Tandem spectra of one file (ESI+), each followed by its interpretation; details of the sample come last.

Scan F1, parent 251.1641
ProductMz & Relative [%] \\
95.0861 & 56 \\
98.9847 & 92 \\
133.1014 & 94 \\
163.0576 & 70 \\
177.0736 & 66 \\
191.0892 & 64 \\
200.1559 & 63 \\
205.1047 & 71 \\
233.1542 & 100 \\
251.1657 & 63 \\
C15H23O3+; most likely C15H22O3 as [M+H]+. No structure assigned. It comes off at 9.4 min.
Assigned peaks: 251.1657 C15H23O3+ (precursor) | 233.1542 C15H21O2+ (loss of H2O) | 95.0861 C7H11+

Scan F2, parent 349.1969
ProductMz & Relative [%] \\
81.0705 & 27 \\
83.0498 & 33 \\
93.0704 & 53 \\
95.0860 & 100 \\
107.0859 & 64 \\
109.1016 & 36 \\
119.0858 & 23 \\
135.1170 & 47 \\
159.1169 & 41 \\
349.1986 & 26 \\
Fragments with one fitting formula: 159.1169 C12H15+, 135.1170 C10H15+, 119.0858 C9H11+, 109.1016 C8H13+, 107.0859 C8H11+, 95.0860 C7H11+, 93.0704 C7H9+, 83.0498 C5H7O+, 81.0705 C6H9+. No formula scored well. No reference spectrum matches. It comes off at 9.2 min.

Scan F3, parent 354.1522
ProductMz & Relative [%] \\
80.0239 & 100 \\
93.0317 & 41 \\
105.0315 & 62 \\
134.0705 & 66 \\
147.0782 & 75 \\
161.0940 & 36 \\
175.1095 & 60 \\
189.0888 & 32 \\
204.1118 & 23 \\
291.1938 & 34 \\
Best ion formula, uncertain: C15H25NNaO7+. This ion alone may not settle the call. It comes off at 9.1 min.
Assigned peaks: 189.0888 C10H14NaO2+ | 175.1095 C10H16NaO+ | 161.0940 C9H14NaO+ | 147.0782 C8H12NaO+ | 105.0315 C5H6NaO+ | 93.0317 C4H6NaO+

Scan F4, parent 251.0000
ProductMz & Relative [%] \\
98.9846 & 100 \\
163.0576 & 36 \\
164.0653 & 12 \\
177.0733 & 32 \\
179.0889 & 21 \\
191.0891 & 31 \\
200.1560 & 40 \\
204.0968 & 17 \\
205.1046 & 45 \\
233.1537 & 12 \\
C6H14Cl2O4P+; most likely C6H13Cl2O4P as [M+H]+. No structure assigned. Much of the strong signal is not assigned to this ion. It comes off at 9.3 min.

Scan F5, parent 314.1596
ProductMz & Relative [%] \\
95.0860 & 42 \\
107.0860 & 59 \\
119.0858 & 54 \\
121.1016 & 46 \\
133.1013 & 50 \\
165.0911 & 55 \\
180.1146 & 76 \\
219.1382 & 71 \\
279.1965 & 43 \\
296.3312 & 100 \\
C15H24NO6+; most likely C15H20O6 as [M+NH4]+. No structure assigned. This scan alone may not settle the call. It comes off at 9.2 min.
Assigned peaks: 219.1382 C14H19O2+ (loss of CH5NO4) | 180.1146 C11H16O2+• | 165.0911 C10H13O2+ | 119.0858 C9H11+ | 107.0860 C8H11+ | 95.0860 C7H11+

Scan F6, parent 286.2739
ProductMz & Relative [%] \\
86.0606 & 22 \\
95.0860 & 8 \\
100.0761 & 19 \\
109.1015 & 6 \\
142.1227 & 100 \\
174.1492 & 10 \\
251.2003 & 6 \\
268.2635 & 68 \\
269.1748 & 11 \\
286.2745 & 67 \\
The ion is C17H36NO2+. This scan alone may not settle the call. It comes off at 9.3 min.
Assigned peaks: 286.2745 C17H36NO2+ (precursor) | 268.2635 C17H34NO+ (loss of H2O) | 174.1492 C9H20NO2+ | 142.1227 C8H16NO+ | 109.1015 C8H13+ | 100.0761 C5H10NO+ | 95.0860 C7H11+ | 86.0606 C4H8NO+

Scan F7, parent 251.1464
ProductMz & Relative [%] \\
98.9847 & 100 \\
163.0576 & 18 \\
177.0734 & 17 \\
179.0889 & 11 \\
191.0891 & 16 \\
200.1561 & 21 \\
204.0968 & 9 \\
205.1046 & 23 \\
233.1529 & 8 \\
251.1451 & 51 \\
Mass differences fit C2H6O to 205.1046. No formula scored well. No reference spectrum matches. It comes off at 9.3 min.

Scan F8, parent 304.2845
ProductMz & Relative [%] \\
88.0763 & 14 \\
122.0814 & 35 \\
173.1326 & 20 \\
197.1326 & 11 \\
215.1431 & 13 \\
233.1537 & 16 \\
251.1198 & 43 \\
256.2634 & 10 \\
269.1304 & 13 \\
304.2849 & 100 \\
Best ion formula, uncertain: C17H38NO3+. It comes off at 9.1 min.

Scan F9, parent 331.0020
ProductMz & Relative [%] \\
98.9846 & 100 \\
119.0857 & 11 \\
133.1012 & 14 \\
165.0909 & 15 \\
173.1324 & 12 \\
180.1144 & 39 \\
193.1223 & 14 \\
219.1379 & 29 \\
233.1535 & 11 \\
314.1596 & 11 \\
Fragments with one fitting formula: 119.0857 C9H11+. No formula scored well. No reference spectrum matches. It comes off at 9.3 min.

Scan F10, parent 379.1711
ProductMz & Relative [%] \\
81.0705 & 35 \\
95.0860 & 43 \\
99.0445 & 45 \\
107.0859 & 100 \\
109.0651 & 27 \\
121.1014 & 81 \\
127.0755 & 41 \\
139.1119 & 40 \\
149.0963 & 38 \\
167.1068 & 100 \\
Ranked ion formulas (unconfirmed): C15H27N2O9+ (score 0.64, explains 87%). The first would be C15H26N2O9 as [M+H]+. If C15H27N2O9+: peaks explained: 167.1068 C10H15O2+, 149.0963 C10H13O+, 139.1119 C9H15O+, 127.0755 C7H11O2+, 109.0651 C7H9O+, 107.0859 C8H11+, 99.0445 C5H7O2+, 95.0860 C7H11+, 81.0705 C6H9+. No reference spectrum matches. It comes off at 9.3 min.

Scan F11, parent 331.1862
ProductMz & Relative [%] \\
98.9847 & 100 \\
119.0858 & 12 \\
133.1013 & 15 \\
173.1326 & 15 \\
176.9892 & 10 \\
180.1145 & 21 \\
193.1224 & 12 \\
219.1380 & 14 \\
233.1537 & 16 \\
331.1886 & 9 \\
Best ion formula, uncertain: C15H27N2O6+. This ion alone may not settle the call. Much of the strong signal is not assigned to this ion. It comes off at 9.3 min.

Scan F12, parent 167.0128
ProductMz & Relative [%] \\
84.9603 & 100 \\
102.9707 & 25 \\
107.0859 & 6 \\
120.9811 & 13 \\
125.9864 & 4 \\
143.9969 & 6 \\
Reads as inorganic or metal-containing ion. It comes off at 9.1 min.

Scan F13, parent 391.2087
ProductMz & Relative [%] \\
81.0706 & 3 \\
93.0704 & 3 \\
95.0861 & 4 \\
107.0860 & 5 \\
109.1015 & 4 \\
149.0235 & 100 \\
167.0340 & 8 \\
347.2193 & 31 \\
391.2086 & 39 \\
Best ion formula, uncertain: C20H32NaO6+. This scan alone may not settle the call. It comes off at 9.2 min.
Assigned peaks: 391.2086 C20H32NaO6+ (precursor) | 347.2193 C19H32NaO4+ (loss of CO2) | 167.0340 C8H7O4+ | 149.0235 C8H5O3+ | 107.0860 C8H11+

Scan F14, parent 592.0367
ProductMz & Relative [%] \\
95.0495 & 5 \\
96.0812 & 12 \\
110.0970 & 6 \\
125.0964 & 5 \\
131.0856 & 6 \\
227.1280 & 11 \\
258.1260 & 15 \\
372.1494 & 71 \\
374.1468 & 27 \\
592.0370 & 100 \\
Fragments with one fitting formula: 131.0856 C10H11+, 125.0964 C8H13O+, 110.0970 C7H12N+, 96.0812 C6H10N+, 95.0495 C6H7O+. No formula scored well. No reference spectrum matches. It comes off at 9.1 min.

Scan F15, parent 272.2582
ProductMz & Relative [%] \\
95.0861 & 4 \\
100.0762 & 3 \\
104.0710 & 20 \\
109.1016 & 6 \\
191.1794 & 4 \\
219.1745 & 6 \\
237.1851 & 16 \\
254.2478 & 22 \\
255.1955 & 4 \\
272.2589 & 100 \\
C16H34NO2+; most likely C16H33NO2 as [M+H]+. No structure assigned. It comes off at 9.1 min.
Assigned peaks: 272.2589 C16H34NO2+ (precursor) | 254.2478 C16H32NO+ (loss of H2O) | 191.1794 C14H23+ (loss of C2H11NO2) | 109.1016 C8H13+ | 104.0710 C4H10NO2+ | 100.0762 C5H10NO+ | 95.0861 C7H11+

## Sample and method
Species named by the depositors: Lingulodinium
MS platform: Q Exactive
Setting: coastal pier, red tide bloom
Method: positive mode
Material: sea spray aerosol (PPL extracted)
Project: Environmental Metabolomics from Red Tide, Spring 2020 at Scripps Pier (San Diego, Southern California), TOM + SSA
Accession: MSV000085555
